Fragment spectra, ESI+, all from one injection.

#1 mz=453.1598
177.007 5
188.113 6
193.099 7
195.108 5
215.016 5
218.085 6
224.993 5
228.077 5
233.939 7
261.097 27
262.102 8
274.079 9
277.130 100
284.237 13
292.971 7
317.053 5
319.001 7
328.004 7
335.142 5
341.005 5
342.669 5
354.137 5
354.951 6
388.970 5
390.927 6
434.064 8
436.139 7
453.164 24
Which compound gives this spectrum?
Best ion formula, uncertain: C19H25N4O9+. A better scan would help confirm this. Confidence 0.53. Observed at 0.7 min.
Peaks: 453.164 C19H25N4O9+ (precursor) | 277.130 C13H17N4O3+ (C6H8O6 lost) | 228.077 C12H10N3O2+ | 215.016 C3H7N2O9+ | 195.108 C5H15N4O4+ | 193.099 C10H13N2O2+

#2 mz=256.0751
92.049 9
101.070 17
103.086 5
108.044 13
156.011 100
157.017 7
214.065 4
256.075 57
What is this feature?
Likely formula C10H13N3O3S ([M+H]+, ion C10H14N3O3S+). Likely class: Benzene and substituted derivatives. Confidence 0.84. Observed at 0.7 min.
Peaks: 256.075 C10H14N3O3S+ (precursor) | 214.065 C8H12N3O2S+ (C2H2O lost) | 156.011 C6H6NO2S+ (C4H8N2O lost) | 108.044 C6H6NO+ (C4H8N2O2S lost) | 103.086 C4H11N2O+ (C6H3NO2S lost) | 101.070 C4H9N2O+ (C6H5NO2S lost) | 92.049 C6H6N+ (C4H8N2O3S lost)
Candidates for C10H13N3O3S [M+H]+, with the chance of each: 4-amino-N-(5-oxopyrrolidin-3-yl)benzenesulfonamide, Nc1ccc(S(=O)(=O)NC2CNC(=O)C2)cc1, p=0.10 | N'-(4-aminophenyl)sulfonyl-3-oxobutanimidamide, CC(=O)CC(N)=NS(=O)(=O)c1ccc(N)cc1, p=0.08 | 4-amino-N-(5-methyl-2H-1,3-oxazol-3-yl)benzenesulfonamide, CC1=CN(NS(=O)(=O)c2ccc(N)cc2)CO1, p=0.04 | none of these, p=0.78

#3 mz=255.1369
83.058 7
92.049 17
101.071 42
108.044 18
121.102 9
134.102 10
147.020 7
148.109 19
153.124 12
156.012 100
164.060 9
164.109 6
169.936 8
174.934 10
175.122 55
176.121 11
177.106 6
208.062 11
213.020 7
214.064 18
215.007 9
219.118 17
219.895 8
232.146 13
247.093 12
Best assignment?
Fragments with one fitting formula: 121.102 C9H13+, 92.049 C6H6N+. Observed at 0.7 min.

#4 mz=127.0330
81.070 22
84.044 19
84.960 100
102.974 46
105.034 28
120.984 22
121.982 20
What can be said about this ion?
No confident match or formula. Observed at 0.7 min.

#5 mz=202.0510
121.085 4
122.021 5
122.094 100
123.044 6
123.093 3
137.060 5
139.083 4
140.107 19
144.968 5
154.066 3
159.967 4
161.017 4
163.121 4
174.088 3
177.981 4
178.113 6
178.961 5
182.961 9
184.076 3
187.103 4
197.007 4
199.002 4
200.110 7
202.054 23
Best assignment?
Tentatively Cyclamate, O=S(=O)(O)NC1CCCCC1 (C6H13NO3S, [M+Na]+). Likely class: Organic sulfuric acids and derivatives. Confidence 0.67. Observed at 0.8 min.
Peaks: 122.094 C6H13NNa+ (SO3 lost) | 121.085 C5H13O3+ (CNNaS lost)
Candidates for C6H13NO3S [M+Na]+, with the chance of each: Cyclamate, O=S(=O)(O)NC1CCCCC1, p=0.67 | none of these, p=0.33

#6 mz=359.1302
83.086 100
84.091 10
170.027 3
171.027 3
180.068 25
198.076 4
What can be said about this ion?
Tentatively Cyclamate, O=S(=O)(O)NC1CCCCC1 (C6H13NO3S, [2M+H]+). Another ion of the same compound would help confirm this. Confidence 0.54. Observed at 0.9 min.
Peaks: 180.068 C6H14NO3S+ (C6H13NO3S lost) | 83.086 C6H11+

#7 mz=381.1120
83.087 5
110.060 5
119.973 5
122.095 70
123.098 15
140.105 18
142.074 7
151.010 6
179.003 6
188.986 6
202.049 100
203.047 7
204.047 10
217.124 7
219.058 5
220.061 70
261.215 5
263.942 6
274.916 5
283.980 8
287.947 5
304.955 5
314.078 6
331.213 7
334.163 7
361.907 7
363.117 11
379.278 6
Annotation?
Ion formula C12H26N2NaO6S2+; adduct and structure open. Likely class: Organic sulfuric acids and derivatives. Confidence 0.96. Observed at 0.9 min.
Peaks: 220.061 C6H15NNaO4S+ (C6H11NO2S lost) | 217.124 C11H21O2S+ (CH5N2NaO4S lost) | 188.986 C6H5O5S+ (C6H21N2NaOS lost) | 140.105 C6H15NNaO+ | 122.095 C6H13NNa+ | 110.060 C6H8NO+ | 83.087 C6H11+

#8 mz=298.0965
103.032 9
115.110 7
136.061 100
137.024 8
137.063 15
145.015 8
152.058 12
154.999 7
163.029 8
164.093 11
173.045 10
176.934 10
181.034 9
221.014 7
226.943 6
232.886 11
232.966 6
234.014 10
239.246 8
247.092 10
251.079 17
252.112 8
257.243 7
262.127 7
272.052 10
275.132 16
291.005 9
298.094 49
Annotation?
[M+H]+ of C11H15N5O3S; a weak lead is 5'-methylthioadenosine, CSCC1OC(n2cnc3c(N)ncnc32)C(O)C1O or something close to it. A better scan would help confirm this. Confidence 0.52. Observed at 1.0 min.
Peaks: 298.094 C11H16N5O3S+ (precursor) | 173.045 C8H5N4O+ (C3H11NO2S lost) | 164.093 C7H10N5+ (C4H6O3S lost) | 137.024 C7H5O3+ (C4H11N5S lost) | 136.061 C5H6N5+ (C6H10O3S lost) | 103.032 C3H7N2S+ (C8H9N3O3 lost)
Candidates for C11H15N5O3S [M+H]+, with the chance of each: 5'-methylthioadenosine, CSCC1OC(n2cnc3c(N)ncnc32)C(O)C1O, p=0.17 | CSC1C(O)C(CO)OC1n1cnc2c(N)ncnc21, p=0.08 | CSC1C(CO)OC(n2cnc3c(N)ncnc32)C1O, p=0.04 | 2-(6-aminopurin-9-yl)-5-(1-sulfanylethyl)oxolane-3,4-diol, CC(S)C1OC(n2cnc3c(N)ncnc32)C(O)C1O, p=0.03 | none of these, p=0.68

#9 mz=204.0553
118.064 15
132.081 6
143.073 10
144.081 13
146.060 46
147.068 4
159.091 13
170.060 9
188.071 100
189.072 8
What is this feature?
No annotation. Observed at 1.0 min.

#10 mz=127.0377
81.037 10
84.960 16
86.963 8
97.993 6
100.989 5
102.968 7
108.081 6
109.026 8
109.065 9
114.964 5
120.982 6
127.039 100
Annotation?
Reads as inorganic or metal-containing ion. A better scan would help confirm this. Confidence 0.64. Observed at 1.1 min.

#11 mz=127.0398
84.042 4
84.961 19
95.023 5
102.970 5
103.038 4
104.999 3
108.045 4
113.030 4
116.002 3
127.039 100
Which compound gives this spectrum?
Best ion formula, uncertain: C6H7O3+. A better scan would help confirm this. Observed at 1.4 min.

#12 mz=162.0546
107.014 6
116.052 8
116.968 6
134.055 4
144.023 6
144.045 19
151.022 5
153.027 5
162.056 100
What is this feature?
Ion formula C9H8NO2+; adduct and structure open. Possibly formed in the source. Observed at 1.5 min.

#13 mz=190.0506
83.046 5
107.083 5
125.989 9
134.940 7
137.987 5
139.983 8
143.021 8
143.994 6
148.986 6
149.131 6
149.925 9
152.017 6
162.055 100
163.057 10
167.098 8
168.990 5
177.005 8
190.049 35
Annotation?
Likely formula C10H7NO3 ([M+H]+, ion C10H8NO3+). Confidence 0.70. Observed at 1.6 min.
Peaks: 190.049 C10H8NO3+ (precursor) | 162.055 C9H8NO2+ (CO lost)
Candidates for C10H7NO3 [M+H]+, with the chance of each: Kynurenic acid, O=C(O)c1cc(=O)c2ccccc2[nH]1, p=0.33 | (8-hydroxyquinolin-2-yl) formate, O=COc1ccc2cccc(O)c2n1, p=0.05 | none of these, p=0.62

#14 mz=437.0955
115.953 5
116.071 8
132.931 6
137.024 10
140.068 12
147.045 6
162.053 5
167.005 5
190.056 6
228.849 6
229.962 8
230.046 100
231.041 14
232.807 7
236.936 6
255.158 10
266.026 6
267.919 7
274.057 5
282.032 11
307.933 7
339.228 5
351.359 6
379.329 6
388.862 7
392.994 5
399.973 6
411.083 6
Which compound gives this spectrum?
Best ion formula, uncertain: C20H18N2NaO8+. A better scan would help confirm this. Confidence 0.83. Observed at 1.6 min.
Peaks: 274.057 C10H12NO8+ (C10H6NNa lost) | 266.026 C9H9NNaO7+ (C11H9NO lost) | 230.046 C12H8NO4+ | 162.053 C7H9NNaO2+ | 147.045 C9H7O2+ | 137.024 C7H5O3+ | 116.071 C5H10NO2+

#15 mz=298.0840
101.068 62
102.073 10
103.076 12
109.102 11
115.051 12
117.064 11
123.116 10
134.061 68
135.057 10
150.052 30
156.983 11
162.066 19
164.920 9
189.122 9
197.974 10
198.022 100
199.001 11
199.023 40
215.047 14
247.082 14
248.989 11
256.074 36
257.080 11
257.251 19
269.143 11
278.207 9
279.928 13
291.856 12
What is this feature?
Likely formula C12H15N3O4S ([M+H]+, ion C12H16N3O4S+). A better scan would help confirm this. Confidence 0.70. Observed at 1.7 min.
Peaks: 256.074 C10H14N3O3S+ (C2H2O lost) | 198.022 C8H8NO3S+ (C4H8N2O lost) | 162.066 C8H8N3O+ (C4H8O3S lost) | 150.052 C3H8N3O4+ (C9H8S lost) | 134.061 C8H8NO+ (C4H8N2O3S lost) | 123.116 C9H15+ (C3HN3O4S lost) | 115.051 C4H7N2O2+ (C8H9NO2S lost) | 109.102 C8H13+ (C4H3N3O4S lost) | 103.076 C5H11O2+ (C7H5N3O2S lost)

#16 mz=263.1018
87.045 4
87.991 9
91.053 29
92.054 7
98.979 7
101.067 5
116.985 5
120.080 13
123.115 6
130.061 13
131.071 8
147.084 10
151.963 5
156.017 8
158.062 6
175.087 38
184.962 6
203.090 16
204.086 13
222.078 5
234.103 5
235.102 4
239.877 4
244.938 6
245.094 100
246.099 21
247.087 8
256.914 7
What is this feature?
Likely formula C13H14N2O4 ([M+H]+, ion C13H15N2O4+). A better scan would help confirm this. Confidence 0.72. Observed at 1.8 min.
Peaks: 245.094 C13H13N2O3+ (H2O lost) | 175.087 C10H11N2O+ (C3H4O3 lost) | 131.071 C6H11O3+ (C7H4N2O lost) | 120.080 C8H10N+ (C5H5NO4 lost) | 87.045 C4H7O2+ (C9H8N2O2 lost)

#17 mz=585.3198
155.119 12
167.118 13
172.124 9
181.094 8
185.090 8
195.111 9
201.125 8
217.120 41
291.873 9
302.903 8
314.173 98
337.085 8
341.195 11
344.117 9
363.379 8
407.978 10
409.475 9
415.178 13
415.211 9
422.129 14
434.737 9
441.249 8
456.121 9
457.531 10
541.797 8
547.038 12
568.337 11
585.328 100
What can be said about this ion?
Likely formula C26H44N6O9 ([M+H]+, ion C26H45N6O9+). Likely class: Polypeptides. A better scan would help confirm this. Confidence 0.83. Observed at 1.9 min.
Peaks: 585.328 C26H45N6O9+ (precursor) | 201.125 C9H17N2O3+ | 181.094 C4H13N4O4+ | 167.118 C9H15N2O+
Candidates for C26H44N6O9 [M+H]+, with the chance of each: CC(N)C(=O)NC(C(=O)NC(C(=O)N1CCCC1C(=O)N1CCCC1C(=O)NC(C(=O)O)C(C)O)C(C)O)C(C)C (in silico), p=0.12 | none of these, p=0.88

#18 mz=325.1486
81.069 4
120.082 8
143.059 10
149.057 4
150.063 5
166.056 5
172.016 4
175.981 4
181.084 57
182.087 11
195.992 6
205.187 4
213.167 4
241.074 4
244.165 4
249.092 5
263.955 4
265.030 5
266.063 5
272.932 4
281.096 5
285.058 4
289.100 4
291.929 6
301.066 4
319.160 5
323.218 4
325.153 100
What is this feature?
Best ion formula, uncertain: C14H21N4O5+. A better scan would help confirm this. Confidence 0.69. Observed at 2.0 min.
Peaks: 325.153 C14H21N4O5+ (precursor) | 149.057 C4H9N2O4+ (C10H12N2O lost) | 120.082 C8H10N+ | 81.069 C6H9+

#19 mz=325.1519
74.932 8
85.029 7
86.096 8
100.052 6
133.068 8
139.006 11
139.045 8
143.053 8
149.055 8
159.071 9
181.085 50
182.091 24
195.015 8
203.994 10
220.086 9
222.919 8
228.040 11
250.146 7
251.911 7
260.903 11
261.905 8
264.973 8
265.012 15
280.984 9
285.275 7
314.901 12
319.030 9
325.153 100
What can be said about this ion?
Best ion formula, uncertain: C14H21N4O5+. A better scan would help confirm this. Observed at 2.0 min.

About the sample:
Organism: Homo sapiens
Acquired on: impact
Extract: ethanol-water (9:1)
Material: feces
Method: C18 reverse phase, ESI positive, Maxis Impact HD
Clinical group: healthy
Time: day 6
Data set: Malawi Legume Study
